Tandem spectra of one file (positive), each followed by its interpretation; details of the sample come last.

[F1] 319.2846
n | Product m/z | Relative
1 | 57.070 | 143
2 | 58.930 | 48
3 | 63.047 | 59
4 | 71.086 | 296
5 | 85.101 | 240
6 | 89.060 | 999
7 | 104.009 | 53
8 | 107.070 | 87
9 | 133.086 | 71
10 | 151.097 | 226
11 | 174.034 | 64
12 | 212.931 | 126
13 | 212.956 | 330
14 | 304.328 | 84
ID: Tentatively Triethylene Glycol Monododecyl Ether, CCCCCCCCCCCCOCCOCCOCCO or a related isomer (C18H38O4, [M+H]+). Likely class: Organooxygen compounds. Retention 0.2 min.
Candidates for C18H38O4 [M+H]+, with the chance of each: Triethylene Glycol Monododecyl Ether, CCCCCCCCCCCCOCCOCCOCCO 0.54 | something else 0.46
Peak formulas, by exact mass: m/z 151.097 C6H15O4+ | m/z 107.070 C4H11O3+ | m/z 85.101 C6H13+ | m/z 71.086 C5H11+ | m/z 57.070 C4H9+

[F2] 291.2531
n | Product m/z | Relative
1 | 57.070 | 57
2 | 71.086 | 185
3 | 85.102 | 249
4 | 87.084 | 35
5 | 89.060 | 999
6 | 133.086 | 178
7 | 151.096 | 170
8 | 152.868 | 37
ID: Likely 2-[2-(2-decoxyethoxy)ethoxy]ethanol, CCCCCCCCCCOCCOCCOCCO or a close isomer (C16H34O4, [M+H]+). Likely class: Organooxygen compounds. Retention 0.8 min.
Candidates for C16H34O4 [M+H]+, with the chance of each: 2-[2-(2-decoxyethoxy)ethoxy]ethanol, CCCCCCCCCCOCCOCCOCCO 0.72 | 2-[2-[2-(8-methylnonoxy)ethoxy]ethoxy]ethanol, CC(C)CCCCCCCOCCOCCOCCO 0.03 | something else 0.25
Peak formulas, by exact mass: m/z 151.096 C6H15O4+ | m/z 85.102 C6H13+ | m/z 71.086 C5H11+ | m/z 57.070 C4H9+

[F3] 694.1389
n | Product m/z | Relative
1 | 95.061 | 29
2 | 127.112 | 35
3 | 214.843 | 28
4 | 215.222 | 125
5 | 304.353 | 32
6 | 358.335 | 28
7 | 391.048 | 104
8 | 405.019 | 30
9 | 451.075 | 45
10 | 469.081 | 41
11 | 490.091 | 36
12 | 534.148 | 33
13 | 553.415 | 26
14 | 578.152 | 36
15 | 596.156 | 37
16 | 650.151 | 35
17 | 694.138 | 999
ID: Precursor loses CO2 to 650.151. By mass alone: 127.112 C8H15O+, 95.061 C5H7N2+. Retention 1.6 min.

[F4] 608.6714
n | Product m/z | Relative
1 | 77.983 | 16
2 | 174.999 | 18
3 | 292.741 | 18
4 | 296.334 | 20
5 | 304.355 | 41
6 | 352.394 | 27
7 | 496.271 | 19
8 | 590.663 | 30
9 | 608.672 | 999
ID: Tentative composition C41H86NO+. Retention 1.8 min.

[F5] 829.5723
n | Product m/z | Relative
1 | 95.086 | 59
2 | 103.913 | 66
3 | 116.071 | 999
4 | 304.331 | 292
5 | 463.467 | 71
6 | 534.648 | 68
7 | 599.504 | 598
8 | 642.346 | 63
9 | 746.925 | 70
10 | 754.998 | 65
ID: By mass alone: 116.071 C5H10NO2+, 95.086 C7H11+. Retention 1.9 min.

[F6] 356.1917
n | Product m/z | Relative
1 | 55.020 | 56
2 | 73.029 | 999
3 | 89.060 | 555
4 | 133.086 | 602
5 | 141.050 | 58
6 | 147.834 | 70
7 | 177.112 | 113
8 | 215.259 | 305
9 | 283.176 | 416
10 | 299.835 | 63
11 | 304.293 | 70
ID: C14H30NO9+; most likely C14H26O9 as [M+NH4]+. No structure assigned. Retention 2.4 min.
Candidates for C14H26O9 [M+NH4]+, with the chance of each: O=C(O)CCOCCOCCOCCOCCOCCC(=O)O 0.34 | O=COCCOCCOCCOCCOCCOCCOC=O (in silico) 0.06 | something else 0.60
Peak formulas, by exact mass: m/z 283.176 C12H27O7+ loss of C2H3NO2 | m/z 177.112 C8H17O4+ | m/z 133.086 C6H13O3+ | m/z 89.060 C4H9O2+ | m/z 73.029 C3H5O2+

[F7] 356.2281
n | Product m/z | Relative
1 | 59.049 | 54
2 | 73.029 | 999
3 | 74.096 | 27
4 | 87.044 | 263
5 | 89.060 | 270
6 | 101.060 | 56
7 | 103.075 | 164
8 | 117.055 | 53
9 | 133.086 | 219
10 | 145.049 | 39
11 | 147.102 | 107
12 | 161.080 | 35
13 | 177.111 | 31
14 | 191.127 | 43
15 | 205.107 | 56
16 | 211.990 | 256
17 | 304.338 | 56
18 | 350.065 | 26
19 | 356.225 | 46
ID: C15H34NO8+; most likely C15H30O8 as [M+NH4]+. No structure assigned. Retention 2.5 min.
Candidates for C15H30O8 [M+NH4]+, with the chance of each: COCCOCCOCCOCCOCCOCCC(=O)OC 0.08 | COCCOCCOCCOCCOCCOCCOCC=O 0.03 | something else 0.89
Peak formulas, by exact mass: m/z 356.225 C15H34NO8+ precursor | m/z 191.127 C9H19O4+ | m/z 147.102 C7H15O3+ | m/z 133.086 C6H13O3+ | m/z 117.055 C5H9O3+ | m/z 103.075 C5H11O2+ | m/z 101.060 C5H9O2+ | m/z 89.060 C4H9O2+ | m/z 87.044 C4H7O2+ | m/z 73.029 C3H5O2+ | m/z 59.049 C3H7O+

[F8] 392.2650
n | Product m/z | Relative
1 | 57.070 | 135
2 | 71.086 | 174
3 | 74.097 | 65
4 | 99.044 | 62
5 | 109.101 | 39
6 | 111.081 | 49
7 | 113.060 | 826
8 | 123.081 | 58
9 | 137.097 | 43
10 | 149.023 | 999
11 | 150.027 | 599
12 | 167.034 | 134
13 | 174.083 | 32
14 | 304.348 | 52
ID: Tentative composition C19H38NO7+. This spectrum alone may not be enough to confirm it. Retention 2.6 min.
Peak formulas, by exact mass: m/z 167.034 C8H7O4+ | m/z 149.023 C8H5O3+ | m/z 137.097 C9H13O+ | m/z 123.081 C8H11O+ | m/z 113.060 C6H9O2+ | m/z 111.081 C7H11O+ | m/z 99.044 C5H7O2+ | m/z 71.086 C5H11+ | m/z 57.070 C4H9+

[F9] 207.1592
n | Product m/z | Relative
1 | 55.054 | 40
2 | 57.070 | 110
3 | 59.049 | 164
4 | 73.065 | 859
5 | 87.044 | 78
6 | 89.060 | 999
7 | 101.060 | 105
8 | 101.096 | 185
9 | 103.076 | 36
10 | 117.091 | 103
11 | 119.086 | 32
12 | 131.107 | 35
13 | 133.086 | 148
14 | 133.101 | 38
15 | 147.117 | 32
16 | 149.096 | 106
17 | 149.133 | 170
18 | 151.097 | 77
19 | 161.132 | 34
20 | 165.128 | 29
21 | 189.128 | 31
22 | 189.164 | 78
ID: Tentatively Triethylene glycol monobutyl ether, CCCCOCCOCCOCCO (C10H22O4, [M+H]+). Likely class: Organooxygen compounds. Retention 2.6 min.
Candidates for C10H22O4 [M+H]+, with the chance of each: Triethylene glycol monobutyl ether, CCCCOCCOCCOCCO 0.68 | something else 0.32
Peak formulas, by exact mass: m/z 151.097 C6H15O4+ loss of C4H8 | m/z 133.086 C6H13O3+ loss of C4H10O | m/z 117.091 C6H13O2+ loss of C4H10O2 | m/z 101.096 C6H13O+ | m/z 101.060 C5H9O2+ | m/z 89.060 C4H9O2+ | m/z 87.044 C4H7O2+ | m/z 73.065 C4H9O+ | m/z 59.049 C3H7O+ | m/z 57.070 C4H9+ | m/z 55.054 C4H7+

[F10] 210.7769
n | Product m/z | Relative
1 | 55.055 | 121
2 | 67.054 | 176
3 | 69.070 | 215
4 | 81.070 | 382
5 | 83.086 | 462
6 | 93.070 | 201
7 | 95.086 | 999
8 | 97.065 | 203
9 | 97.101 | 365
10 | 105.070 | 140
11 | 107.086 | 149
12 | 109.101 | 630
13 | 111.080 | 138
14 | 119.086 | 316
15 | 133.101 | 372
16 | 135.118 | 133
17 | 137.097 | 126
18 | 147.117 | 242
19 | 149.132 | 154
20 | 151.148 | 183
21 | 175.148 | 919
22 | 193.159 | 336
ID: Unknown. Retention 2.7 min.

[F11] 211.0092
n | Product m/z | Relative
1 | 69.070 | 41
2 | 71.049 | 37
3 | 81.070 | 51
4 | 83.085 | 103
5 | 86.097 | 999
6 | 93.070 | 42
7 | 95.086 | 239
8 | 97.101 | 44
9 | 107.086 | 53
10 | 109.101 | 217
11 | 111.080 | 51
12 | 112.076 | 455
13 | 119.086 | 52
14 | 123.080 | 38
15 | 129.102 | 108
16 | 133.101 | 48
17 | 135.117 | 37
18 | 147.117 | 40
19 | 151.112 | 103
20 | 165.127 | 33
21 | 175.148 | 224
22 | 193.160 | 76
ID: No annotation. Retention 2.8 min.

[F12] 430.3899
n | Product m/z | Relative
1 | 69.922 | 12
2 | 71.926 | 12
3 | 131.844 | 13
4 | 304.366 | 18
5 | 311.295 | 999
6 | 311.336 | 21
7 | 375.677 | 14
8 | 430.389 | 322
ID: Tentative composition C25H52NO4+. Retention 3.9 min.
Peak formulas, by exact mass: m/z 430.389 C25H52NO4+ precursor | m/z 311.295 C20H39O2+

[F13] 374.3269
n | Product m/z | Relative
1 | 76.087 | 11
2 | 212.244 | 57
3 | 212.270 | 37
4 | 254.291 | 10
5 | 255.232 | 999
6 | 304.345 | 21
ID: Tentative composition C21H44NO4+. Retention 4.2 min.
Peak formulas, by exact mass: m/z 255.232 C16H31O2+

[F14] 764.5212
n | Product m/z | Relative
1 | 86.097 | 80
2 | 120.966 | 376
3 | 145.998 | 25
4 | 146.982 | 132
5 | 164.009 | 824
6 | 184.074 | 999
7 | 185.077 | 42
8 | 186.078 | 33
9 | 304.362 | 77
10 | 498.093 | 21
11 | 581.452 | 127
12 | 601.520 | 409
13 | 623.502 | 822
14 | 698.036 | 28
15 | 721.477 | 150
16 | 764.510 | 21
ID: Tentative composition C41H76NNaO8P+. Likely class: Glycerophospholipids. Retention 5.0 min.
Peak formulas, by exact mass: m/z 721.477 C39H71NaO8P+ loss of C2H5N | m/z 164.009 C2H8NNaO4P+ | m/z 146.982 C2H5NaO4P+ | m/z 86.097 C5H12N+

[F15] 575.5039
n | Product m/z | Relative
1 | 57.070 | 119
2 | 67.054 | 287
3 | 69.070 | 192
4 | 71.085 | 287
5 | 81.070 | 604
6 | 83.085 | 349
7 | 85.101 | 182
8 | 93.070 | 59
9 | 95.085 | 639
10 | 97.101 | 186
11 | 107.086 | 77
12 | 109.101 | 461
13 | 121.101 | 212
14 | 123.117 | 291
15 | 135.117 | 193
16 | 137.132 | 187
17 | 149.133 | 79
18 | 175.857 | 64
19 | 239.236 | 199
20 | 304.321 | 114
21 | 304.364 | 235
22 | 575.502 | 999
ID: C37H67O4+; most likely C37H68O5 as [M+H-H2O]+. No structure assigned. Retention 6.0 min.
Peak formulas, by exact mass: m/z 575.502 C37H67O4+ precursor | m/z 239.236 C16H31O+ | m/z 149.133 C11H17+ | m/z 137.132 C10H17+ | m/z 135.117 C10H15+ | m/z 123.117 C9H15+ | m/z 121.101 C9H13+ | m/z 109.101 C8H13+ | m/z 107.086 C8H11+ | m/z 97.101 C7H13+ | m/z 95.085 C7H11+ | m/z 93.070 C7H9+ | m/z 85.101 C6H13+ | m/z 83.085 C6H11+ | m/z 81.070 C6H9+ | m/z 71.085 C5H11+ | m/z 69.070 C5H9+ | m/z 67.054 C5H7+ | m/z 57.070 C4H9+

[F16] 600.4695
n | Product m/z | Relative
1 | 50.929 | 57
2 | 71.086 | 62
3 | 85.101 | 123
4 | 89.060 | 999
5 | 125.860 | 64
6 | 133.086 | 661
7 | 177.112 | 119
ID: Likely Polidocanol, CCCCCCCCCCCCOCCOCCOCCOCCOCCOCCOCCOCCOCCO or a close isomer (C30H62O10, [M+NH4]+). Likely class: Organooxygen compounds. Retention 6.6 min.
Candidates for C30H62O10 [M+NH4]+, with the chance of each: Polidocanol, CCCCCCCCCCCCOCCOCCOCCOCCOCCOCCOCCOCCOCCO 0.84 | something else 0.16
Peak formulas, by exact mass: m/z 177.112 C8H17O4+ | m/z 133.086 C6H13O3+ | m/z 89.060 C4H9O2+ | m/z 85.101 C6H13+ | m/z 71.086 C5H11+

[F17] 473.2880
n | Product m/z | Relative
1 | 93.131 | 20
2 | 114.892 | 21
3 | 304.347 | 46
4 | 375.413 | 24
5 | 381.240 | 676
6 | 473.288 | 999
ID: Tentative formulas, best first: C26H42NaO6+ (score 0.13, explains 56%). Retention 6.7 min.

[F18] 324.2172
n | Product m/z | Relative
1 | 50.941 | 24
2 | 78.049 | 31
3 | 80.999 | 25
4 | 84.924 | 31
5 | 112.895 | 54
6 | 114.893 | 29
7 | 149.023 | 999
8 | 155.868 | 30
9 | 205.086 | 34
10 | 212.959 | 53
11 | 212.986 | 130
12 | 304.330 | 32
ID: Composition C18H30NO4+; not identified further. Likely class: Benzene and substituted derivatives. This scan alone may not settle the call. Retention 7.1 min.
Peak formulas, by exact mass: m/z 149.023 C8H5O3+

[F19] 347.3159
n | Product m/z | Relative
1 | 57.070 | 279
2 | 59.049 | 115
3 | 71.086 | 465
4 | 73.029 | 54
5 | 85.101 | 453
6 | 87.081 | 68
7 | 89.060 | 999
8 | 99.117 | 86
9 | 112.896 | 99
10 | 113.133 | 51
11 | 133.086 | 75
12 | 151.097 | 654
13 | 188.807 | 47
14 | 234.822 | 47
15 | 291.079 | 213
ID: Tentatively 2-[2-(2-tetradecoxyethoxy)ethoxy]ethanol, CCCCCCCCCCCCCCOCCOCCOCCO or a related isomer (C20H42O4, [M+H]+). Likely class: Organooxygen compounds. Retention 7.1 min.
Candidates for C20H42O4 [M+H]+, with the chance of each: 2-[2-(2-tetradecoxyethoxy)ethoxy]ethanol, CCCCCCCCCCCCCCOCCOCCOCCO 0.40 | something else 0.60
Peak formulas, by exact mass: m/z 151.097 C6H15O4+ | m/z 113.133 C8H17+ | m/z 99.117 C7H15+ | m/z 87.081 C5H11O+ | m/z 85.101 C6H13+ | m/z 73.029 C3H5O2+ | m/z 71.086 C5H11+ | m/z 59.049 C3H7O+ | m/z 57.070 C4H9+

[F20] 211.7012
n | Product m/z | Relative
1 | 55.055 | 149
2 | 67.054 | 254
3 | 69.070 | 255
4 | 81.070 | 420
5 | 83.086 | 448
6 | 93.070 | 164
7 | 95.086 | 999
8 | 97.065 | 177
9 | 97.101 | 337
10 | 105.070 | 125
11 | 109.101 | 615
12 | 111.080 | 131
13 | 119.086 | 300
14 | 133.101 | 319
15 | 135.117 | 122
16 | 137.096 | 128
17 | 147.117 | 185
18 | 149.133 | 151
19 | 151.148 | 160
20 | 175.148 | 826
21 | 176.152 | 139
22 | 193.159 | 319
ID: No confident match or formula. Retention 7.1 min.

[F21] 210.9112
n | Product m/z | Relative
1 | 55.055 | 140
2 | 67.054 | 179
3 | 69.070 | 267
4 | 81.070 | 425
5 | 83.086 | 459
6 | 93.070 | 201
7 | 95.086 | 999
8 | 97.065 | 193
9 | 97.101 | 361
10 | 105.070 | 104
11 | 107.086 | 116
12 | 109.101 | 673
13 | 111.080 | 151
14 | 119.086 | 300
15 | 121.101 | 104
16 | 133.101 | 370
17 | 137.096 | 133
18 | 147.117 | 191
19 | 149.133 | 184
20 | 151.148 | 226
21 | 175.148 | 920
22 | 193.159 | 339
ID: Unknown. Retention 7.2 min.

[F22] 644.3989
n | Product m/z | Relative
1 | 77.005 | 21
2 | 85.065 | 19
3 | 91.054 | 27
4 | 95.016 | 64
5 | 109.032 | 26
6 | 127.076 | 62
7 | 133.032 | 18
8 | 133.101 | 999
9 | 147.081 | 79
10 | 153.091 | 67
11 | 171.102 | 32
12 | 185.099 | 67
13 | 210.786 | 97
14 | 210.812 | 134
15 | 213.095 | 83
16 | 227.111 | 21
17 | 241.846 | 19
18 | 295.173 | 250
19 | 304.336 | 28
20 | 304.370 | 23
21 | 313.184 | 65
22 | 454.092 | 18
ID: By mass alone: 133.101 C10H13+, 127.076 C7H11O2+. Retention 7.2 min.

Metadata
Organism or sample type: Komagataella phaffii
Instrument: Q Exactive HF
Study design: Lipidomics of the yeast Komagataella phaffii was used as a benchmark material to validate lipid class quantification. Six replicate data-dependent runs were acquired with two-dimensional HILIC and reverse-phase LC-MS/MS in positive ion mode. There are no experimental groups to compare.
Method: 2D HILIC-RP LC-MS/MS, positive mode, Q Exactive HF, data-dependent
Material: yeast cells lipid extract
Study: Komagataella phaffii lipids 2D RP HILIC
